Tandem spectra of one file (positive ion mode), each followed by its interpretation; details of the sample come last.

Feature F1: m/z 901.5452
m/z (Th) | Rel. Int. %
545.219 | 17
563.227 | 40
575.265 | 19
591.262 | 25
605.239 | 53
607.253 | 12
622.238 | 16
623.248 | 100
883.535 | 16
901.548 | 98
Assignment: Precursor loses H2O to 883.535. Assigned ions: 623.248 C35H35N4O7+, 605.239 C35H33N4O6+, 591.262 C35H35N4O5+, 575.265 C35H35N4O4+, 563.227 C33H31N4O5+, 545.219 C33H29N4O4+. Ion formula probably C55H73N4O7+. Retention 8.1 min.
Ranked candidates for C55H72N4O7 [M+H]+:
  C=CC1=C(C)C2=NC1=CC1=NC(=C(CC)C1=CO)C=c1[nH]c3c(c1C)C(=O)C(O)(C(=O)OC)C=3C1=NC(=C2)C(C)C1CCC(=O)OCC=C(C)CCCC(C)CCCC(C)CCCC(C)C (0.50)
  something else (0.50)

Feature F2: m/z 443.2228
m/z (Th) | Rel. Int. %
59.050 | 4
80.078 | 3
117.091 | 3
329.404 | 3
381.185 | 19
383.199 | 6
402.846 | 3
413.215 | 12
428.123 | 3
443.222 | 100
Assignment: The ion is C16H32N6NaO7+. This scan alone may not settle the call. Retention 6.6 min.

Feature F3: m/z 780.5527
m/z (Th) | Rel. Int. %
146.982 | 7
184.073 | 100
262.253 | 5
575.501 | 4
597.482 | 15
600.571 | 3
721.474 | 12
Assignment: Assigned ions: 262.253 C18H32N+, 146.982 C2H5NaO4P+. Ion formula probably C42H80NNaO8P+. Class: Glycerophospholipids. Retention 7.8 min.

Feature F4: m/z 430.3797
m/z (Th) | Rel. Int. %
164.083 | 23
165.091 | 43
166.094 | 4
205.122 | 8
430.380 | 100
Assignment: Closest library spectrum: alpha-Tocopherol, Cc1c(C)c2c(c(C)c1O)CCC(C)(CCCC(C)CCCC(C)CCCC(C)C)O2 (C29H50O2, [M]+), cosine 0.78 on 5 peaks; too weak to name it. Retention 7.8 min.

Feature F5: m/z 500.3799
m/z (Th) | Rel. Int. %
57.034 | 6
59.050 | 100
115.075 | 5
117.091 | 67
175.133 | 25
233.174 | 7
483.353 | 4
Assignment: Fragment formulas: 117.091 C6H13O2+, 59.050 C3H7O+. Likely PPG (8), CC(O)COC(C)COC(C)COC(C)COC(C)COC(C)COC(C)COC(C)CO (C24H50O9, [M+NH4]+). Retention 6.7 min.
Ranked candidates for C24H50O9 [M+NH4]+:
  PPG (8), CC(O)COC(C)COC(C)COC(C)COC(C)COC(C)COC(C)COC(C)CO (0.72)
  CC(O)COC(C)COC(C)COC(C)COCC(C)OCC(C)OCC(C)OCC(C)O (0.06)
  something else (0.22)

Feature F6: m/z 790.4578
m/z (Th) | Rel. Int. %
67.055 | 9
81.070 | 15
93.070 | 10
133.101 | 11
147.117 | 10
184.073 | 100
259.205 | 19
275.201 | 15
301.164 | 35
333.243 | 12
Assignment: By mass alone: 147.117 C11H15+, 133.101 C10H13+, 93.070 C7H9+, 81.070 C6H9+, 67.055 C5H7+. Retention 7.6 min.

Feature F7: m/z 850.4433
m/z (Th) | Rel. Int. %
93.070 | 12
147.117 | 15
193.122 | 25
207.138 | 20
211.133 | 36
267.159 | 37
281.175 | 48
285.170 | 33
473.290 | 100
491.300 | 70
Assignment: By mass alone: 147.117 C11H15+, 93.070 C7H9+. Retention 6.4 min.

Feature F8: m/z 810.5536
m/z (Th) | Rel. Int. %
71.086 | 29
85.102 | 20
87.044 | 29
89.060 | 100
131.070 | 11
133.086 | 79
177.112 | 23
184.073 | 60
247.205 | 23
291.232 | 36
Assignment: By mass alone: 89.060 C4H9O2+, 87.044 C4H7O2+, 85.102 C6H13+, 71.086 C5H11+. Often a marker: 89.060 (polyethylene glycol unit); isomers are possible. Retention 8.4 min.

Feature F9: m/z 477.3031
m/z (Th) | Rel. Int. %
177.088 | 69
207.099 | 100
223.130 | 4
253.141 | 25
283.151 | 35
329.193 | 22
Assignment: Not annotated. Retention 7.8 min.

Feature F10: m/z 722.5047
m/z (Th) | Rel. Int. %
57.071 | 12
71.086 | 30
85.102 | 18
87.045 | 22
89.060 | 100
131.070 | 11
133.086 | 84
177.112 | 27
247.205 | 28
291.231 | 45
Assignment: Fragment formulas: 133.086 C6H13O3+, 89.060 C4H9O2+. Tentatively CCCCCCCCCc1ccc(OCCOCCOCCOCCOCCOCCOCCOCCOCCOCCOCCO)cc1 or a related isomer (C37H68O12, [M+NH4]+). Class: Phenol ethers. Retention 8.4 min.
Ranked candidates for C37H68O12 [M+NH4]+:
  CCCCCCCCCc1ccc(OCCOCCOCCOCCOCCOCCOCCOCCOCCOCCOCCO)cc1 (0.37)
  CCCCCCC(C)(C)c1ccc(OCCOCCOCCOCCOCCOCCOCCOCCOCCOCCOCCO)cc1 (0.11)
  CCC(C)CCC(CC)c1ccc(OCCOCCOCCOCCOCCOCCOCCOCCOCCOCCOCCO)cc1 (0.06)
  something else (0.46)

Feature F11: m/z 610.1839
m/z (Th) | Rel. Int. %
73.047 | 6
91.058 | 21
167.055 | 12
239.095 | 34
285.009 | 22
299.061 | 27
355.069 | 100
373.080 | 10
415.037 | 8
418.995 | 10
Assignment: Reads as siloxane background ion. Retention 8.3 min.

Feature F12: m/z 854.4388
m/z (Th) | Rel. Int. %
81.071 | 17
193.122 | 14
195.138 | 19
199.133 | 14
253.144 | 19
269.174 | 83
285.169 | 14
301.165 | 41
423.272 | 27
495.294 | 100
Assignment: By mass alone: 81.071 C6H9+. Retention 6.4 min.

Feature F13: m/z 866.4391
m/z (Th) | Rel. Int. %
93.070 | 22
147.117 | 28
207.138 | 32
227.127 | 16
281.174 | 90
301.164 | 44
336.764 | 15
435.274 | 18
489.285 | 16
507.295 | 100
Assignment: By mass alone: 147.117 C11H15+, 93.070 C7H9+. Retention 6.5 min.

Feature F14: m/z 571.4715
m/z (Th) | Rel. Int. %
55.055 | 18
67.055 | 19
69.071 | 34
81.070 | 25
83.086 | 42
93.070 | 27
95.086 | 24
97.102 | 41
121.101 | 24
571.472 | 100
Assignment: Assigned ions: 97.102 C7H13+, 83.086 C6H11+. Ion formula probably C37H63O4+. Retention 8.4 min.

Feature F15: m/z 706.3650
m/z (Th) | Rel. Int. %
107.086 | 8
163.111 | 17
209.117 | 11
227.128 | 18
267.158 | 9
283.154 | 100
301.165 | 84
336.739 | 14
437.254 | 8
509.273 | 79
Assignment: Main product ions: 509.273 C27H41O9+, 301.165 C15H25O6+, 283.154 C15H23O5+. A weak lead: MGDG 24:5;O5, C33H52O15, [M+NH4]+. Retention 6.6 min.

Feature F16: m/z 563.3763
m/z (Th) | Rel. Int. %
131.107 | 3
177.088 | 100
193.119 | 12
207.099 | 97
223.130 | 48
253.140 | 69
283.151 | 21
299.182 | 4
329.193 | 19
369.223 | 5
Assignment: Tentative formulas, best first: C27H56NaO10+ (score 0.51, explains 93%). If right, neutral C27H56O10, [M+Na]+. Under C27H56NaO10+: fragment formulas: 329.193 C15H30NaO6+, 299.182 C14H28NaO5+. Retention 8.5 min.

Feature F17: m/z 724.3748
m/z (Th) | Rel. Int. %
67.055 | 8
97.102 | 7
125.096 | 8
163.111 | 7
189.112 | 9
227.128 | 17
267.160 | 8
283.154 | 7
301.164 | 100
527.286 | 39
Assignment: Assigned ions: 527.286 C27H43O10+, 301.164 C15H25O6+, 267.160 C15H23O4+, 227.128 C12H19O4+, 189.112 C9H17O4+, 125.096 C8H13O+. Ion C33H58NO16+, likely [M+NH4]+ of C33H54O16; structure open. Retention 6.4 min.

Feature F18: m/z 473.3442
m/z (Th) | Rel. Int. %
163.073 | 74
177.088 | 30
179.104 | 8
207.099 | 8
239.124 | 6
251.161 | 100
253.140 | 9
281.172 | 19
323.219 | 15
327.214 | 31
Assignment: Ion C24H50NaO7+, likely [M+Na]+ of C24H50O7; structure open. Another ion of the same compound would help confirm this. Retention 8.0 min.

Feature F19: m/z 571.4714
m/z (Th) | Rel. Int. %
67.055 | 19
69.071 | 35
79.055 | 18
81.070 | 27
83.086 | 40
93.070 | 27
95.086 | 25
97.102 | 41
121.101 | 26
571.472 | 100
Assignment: Peaks explained: 97.102 C7H13+, 93.070 C7H9+, 83.086 C6H11+, 69.071 C5H9+. Ion formula probably C37H63O4+. Retention 7.6 min.

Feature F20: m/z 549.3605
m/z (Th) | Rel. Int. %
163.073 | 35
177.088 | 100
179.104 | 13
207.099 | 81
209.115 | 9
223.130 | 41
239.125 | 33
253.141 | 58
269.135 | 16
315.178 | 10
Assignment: Tentative formulas, best first: C26H54NaO10+ (score 0.12, explains 95%). Retention 8.0 min.

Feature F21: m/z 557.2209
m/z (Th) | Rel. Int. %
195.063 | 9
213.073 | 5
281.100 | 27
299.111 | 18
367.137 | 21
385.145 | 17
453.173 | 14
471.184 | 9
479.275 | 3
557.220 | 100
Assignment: Fragments: 453.173 C20H30NaO10+, 367.137 C16H24NaO8+, 299.111 C12H20NaO7+, 281.100 C12H18NaO6+. Likely CC(O)CC(=O)OC(C)CC(=O)OC(C)CC(=O)OC(C)CC(=O)OC(C)CC(=O)OC(C)CC(=O)O (C24H38O13, [M+Na]+). Class: Carboxylic acids and derivatives. Retention 6.8 min.
Ranked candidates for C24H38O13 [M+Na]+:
  CC(O)CC(=O)OC(C)CC(=O)OC(C)CC(=O)OC(C)CC(=O)OC(C)CC(=O)OC(C)CC(=O)O (0.79)
  something else (0.21)

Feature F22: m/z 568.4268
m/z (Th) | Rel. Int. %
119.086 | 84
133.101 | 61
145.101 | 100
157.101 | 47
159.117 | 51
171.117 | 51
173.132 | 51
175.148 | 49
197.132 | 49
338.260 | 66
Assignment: By mass alone: 173.132 C13H17+, 171.117 C13H15+, 159.117 C12H15+, 157.101 C12H13+, 145.101 C11H13+, 133.101 C10H13+, 119.086 C9H11+. Tentative formulas, best first: C38H54N3O+ (score 0.11, explains 100%). Retention 8.0 min.

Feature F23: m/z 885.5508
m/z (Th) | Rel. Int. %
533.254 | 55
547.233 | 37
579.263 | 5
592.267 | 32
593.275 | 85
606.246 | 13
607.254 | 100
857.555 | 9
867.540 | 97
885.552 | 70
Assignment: Precursor loses H2O to 867.540. Tentatively Pheophytin-b, C=Cc1c(C)c2cc3nc(c4c5[nH]c(cc6nc(cc1[nH]2)C(C=O)=C6CC)c(C)c5C(=O)C4C(=O)OC)C(CCC(=O)OCC=C(C)CCCC(C)CCCC(C)CCCC(C)C)C3C or a related isomer (C55H72N4O6, [M+H]+). Class: Tetrapyrroles and derivatives. This scan alone may not settle the call. Retention 8.3 min.
Ranked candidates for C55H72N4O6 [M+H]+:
  Pheophytin-b, C=Cc1c(C)c2cc3nc(c4c5[nH]c(cc6nc(cc1[nH]2)C(C=O)=C6CC)c(C)c5C(=O)C4C(=O)OC)C(CCC(=O)OCC=C(C)CCCC(C)CCCC(C)CCCC(C)C)C3C (0.59)
  something else (0.41)

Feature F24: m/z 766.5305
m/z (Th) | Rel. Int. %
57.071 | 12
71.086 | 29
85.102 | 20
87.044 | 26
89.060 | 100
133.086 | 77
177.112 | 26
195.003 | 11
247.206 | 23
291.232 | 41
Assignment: Tentatively CCCCCCCCCc1ccc(OCCOCCOCCOCCOCCOCCOCCOCCOCCOCCOCCOCCO)cc1 or a related isomer (C39H72O13, [M+NH4]+). Retention 8.4 min.
Ranked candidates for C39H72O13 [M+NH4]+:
  CCCCCCCCCc1ccc(OCCOCCOCCOCCOCCOCCOCCOCCOCCOCCOCCOCCO)cc1 (0.33)
  CCCCCCC(C)(C)c1ccc(OCCOCCOCCOCCOCCOCCOCCOCCOCCOCCOCCOCCO)cc1 (0.04)
  something else (0.63)

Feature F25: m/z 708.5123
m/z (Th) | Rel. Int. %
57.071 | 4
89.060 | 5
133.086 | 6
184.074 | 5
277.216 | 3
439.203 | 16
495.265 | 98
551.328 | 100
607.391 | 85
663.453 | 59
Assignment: Precursor loses C2H7N to 663.453. By mass alone: 133.086 C6H13O3+, 89.060 C4H9O2+. Retention 8.1 min.

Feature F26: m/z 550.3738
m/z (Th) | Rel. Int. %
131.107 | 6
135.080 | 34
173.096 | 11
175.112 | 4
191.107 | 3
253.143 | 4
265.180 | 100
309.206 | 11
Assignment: Fragment formulas: 309.206 C18H29O4+, 265.180 C16H25O3+, 175.112 C12H15O+, 173.096 C12H13O+, 135.080 C9H11O+, 131.107 C7H15O2+. Tentatively CCCCOCCOCC(O)COc1ccc(C(C)(C)c2ccc(OCC(O)COCCCC)cc2)cc1 (C31H48O7, [M+NH4]+). Retention 8.4 min.
Ranked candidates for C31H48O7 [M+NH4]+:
  CCCCOCCOCC(O)COc1ccc(C(C)(C)c2ccc(OCC(O)COCCCC)cc2)cc1 (0.65)
  CC(C)COCCOCC(O)COc1ccc(C(C)(C)c2ccc(OCC(O)COCC(C)C)cc2)cc1 (in silico) (0.03)
  something else (0.32)

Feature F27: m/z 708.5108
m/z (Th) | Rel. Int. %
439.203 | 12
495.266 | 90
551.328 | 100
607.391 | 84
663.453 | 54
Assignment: Precursor loses C2H7N to 663.453. Tentative formulas, best first: C46H66N3O3+ (score 0.10, explains 80%). Retention 7.7 min.

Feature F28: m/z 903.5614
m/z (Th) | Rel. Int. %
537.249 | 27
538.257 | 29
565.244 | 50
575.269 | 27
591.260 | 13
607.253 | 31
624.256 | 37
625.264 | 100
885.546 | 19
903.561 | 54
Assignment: Peaks explained: 625.264 C35H37N4O7+, 607.253 C35H35N4O6+, 591.260 C35H35N4O5+, 575.269 C35H35N4O4+, 565.244 C33H33N4O5+, 537.249 C32H33N4O4+. Tentatively C=Cc1c(C)c2cc3nc(c4c5nc(cc6[nH]c(cc1[nH]2)c(C)c6CC)C(C)=C5C(=O)OC4(O)C(=O)OC)C(CCC(=O)OCC=C(C)CCCC(C)CCCC(C)CCCC(C)C)C3C or a related isomer (C55H74N4O7, [M+H]+). Retention 8.3 min.
Ranked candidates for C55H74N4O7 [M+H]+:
  C=Cc1c(C)c2cc3nc(c4c5nc(cc6[nH]c(cc1[nH]2)c(C)c6CC)C(C)=C5C(=O)OC4(O)C(=O)OC)C(CCC(=O)OCC=C(C)CCCC(C)CCCC(C)CCCC(C)C)C3C (0.60)
  something else (0.40)

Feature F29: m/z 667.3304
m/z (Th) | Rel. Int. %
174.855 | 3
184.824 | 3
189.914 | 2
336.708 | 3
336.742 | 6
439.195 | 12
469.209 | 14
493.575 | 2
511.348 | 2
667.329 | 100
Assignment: The ion is C32H52NaO13+. This scan alone may not settle the call. Retention 6.5 min.

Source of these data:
Sample origin: Malvaviscus arboreus
Instrument: Orbitrap Fusion
Study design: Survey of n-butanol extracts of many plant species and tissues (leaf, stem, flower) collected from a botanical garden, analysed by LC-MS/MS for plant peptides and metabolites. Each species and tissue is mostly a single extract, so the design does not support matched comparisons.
Material: leaf
Setting: botanical garden, adult live plants
Dataset: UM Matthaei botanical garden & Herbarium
